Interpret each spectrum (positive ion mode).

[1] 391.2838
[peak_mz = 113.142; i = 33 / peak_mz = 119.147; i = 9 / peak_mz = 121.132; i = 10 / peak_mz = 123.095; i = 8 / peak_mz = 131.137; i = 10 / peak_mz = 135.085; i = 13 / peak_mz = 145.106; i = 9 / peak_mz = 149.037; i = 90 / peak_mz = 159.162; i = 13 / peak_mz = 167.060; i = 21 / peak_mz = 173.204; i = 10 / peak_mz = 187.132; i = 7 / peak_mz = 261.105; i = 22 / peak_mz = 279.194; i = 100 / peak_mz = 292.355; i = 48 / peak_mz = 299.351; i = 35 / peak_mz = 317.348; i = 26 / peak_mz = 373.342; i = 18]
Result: The ion is C24H39O4+. A better scan would help confirm this. It comes off at 60.9 min.

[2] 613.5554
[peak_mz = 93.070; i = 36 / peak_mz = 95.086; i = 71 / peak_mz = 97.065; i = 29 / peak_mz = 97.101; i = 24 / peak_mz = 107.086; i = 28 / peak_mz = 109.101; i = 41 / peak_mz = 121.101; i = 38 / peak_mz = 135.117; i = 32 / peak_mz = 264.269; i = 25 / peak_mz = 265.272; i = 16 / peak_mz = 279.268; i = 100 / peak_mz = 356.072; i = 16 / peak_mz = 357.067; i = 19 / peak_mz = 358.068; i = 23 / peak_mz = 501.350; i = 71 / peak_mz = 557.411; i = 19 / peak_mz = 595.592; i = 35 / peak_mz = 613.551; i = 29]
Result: Tentative composition C41H73O3+. This ion alone may not settle the call. It comes off at 60.8 min.

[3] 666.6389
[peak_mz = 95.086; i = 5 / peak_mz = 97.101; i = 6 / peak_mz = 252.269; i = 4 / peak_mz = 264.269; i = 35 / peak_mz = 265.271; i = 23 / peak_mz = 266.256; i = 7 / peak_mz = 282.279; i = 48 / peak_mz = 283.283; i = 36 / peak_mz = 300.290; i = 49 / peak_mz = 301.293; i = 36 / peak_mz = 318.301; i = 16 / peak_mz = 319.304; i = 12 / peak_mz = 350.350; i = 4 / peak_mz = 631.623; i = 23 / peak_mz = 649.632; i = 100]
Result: The ion is C42H84NO4+. It comes off at 61.0 min.

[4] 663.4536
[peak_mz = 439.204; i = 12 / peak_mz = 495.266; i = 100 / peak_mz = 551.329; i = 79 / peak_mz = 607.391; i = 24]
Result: Mass differences fit C4H8 to 607.391. Likely Tris(2,4-di-tert-butylphenyl)phosphate, CC(C)(C)c1ccc(OP(=O)(Oc2ccc(C(C)(C)C)cc2C(C)(C)C)Oc2ccc(C(C)(C)C)cc2C(C)(C)C)c(C(C)(C)C)c1 (C42H63O4P, [M+H]+). Class: Organic phosphoric acids and derivatives. It comes off at 60.7 min.
Possible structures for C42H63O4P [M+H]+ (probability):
- Tris(2,4-di-tert-butylphenyl)phosphate, CC(C)(C)c1ccc(OP(=O)(Oc2ccc(C(C)(C)C)cc2C(C)(C)C)Oc2ccc(C(C)(C)C)cc2C(C)(C)C)c(C(C)(C)C)c1 0.80
- tris(3,5-ditert-butylphenyl) phosphate, CC(C)(C)c1cc(OP(=O)(Oc2cc(C(C)(C)C)cc(C(C)(C)C)c2)Oc2cc(C(C)(C)C)cc(C(C)(C)C)c2)cc(C(C)(C)C)c1 0.04
- not listed 0.16

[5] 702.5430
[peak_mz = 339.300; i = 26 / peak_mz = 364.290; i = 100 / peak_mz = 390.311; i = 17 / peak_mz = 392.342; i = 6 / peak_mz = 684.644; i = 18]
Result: The ion is C39H77NO7P+. Class: Glycerophospholipids. A better scan would help confirm this. It comes off at 60.8 min.

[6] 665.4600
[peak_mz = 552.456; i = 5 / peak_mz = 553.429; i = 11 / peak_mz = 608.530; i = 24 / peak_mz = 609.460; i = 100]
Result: Tentative composition C42H64O4P+. What was isolated is the M+2 isotope of that ion. It comes off at 60.9 min.

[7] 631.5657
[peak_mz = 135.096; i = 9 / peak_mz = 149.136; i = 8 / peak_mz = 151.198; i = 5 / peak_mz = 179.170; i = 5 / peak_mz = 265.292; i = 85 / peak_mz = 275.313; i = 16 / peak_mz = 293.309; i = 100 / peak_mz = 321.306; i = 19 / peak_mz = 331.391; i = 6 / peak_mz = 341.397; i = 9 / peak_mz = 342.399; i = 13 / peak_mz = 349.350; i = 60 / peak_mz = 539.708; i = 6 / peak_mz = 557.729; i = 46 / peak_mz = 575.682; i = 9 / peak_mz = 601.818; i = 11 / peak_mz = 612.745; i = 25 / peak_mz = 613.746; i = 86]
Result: The ion is C41H75O4+. A better scan would help confirm this. Some main peaks are unassigned, so the spectrum may be mixed. It comes off at 60.4 min.

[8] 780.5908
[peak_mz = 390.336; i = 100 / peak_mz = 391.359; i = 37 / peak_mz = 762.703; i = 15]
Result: Peaks explained: 391.359 C26H47O2+, 390.336 C25H44NO2+. Tentative composition C45H83NO7P+. Class: Glycerophospholipids. It comes off at 60.9 min.

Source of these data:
Organism: Homo sapiens
Mass spectrometer: LTQ Orbitrap Velos
Study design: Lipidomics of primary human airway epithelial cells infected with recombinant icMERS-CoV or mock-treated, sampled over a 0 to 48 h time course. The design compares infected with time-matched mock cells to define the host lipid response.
Run details: extract: MPLEx chloroform/methanol, lipid phase; material: primary human airway epithelial cells; time: 12 h; method: lipidomics, positive mode, LC-MS/MS, LTQ Orbitrap Velos; treatment: icMERS-CoV infection
Data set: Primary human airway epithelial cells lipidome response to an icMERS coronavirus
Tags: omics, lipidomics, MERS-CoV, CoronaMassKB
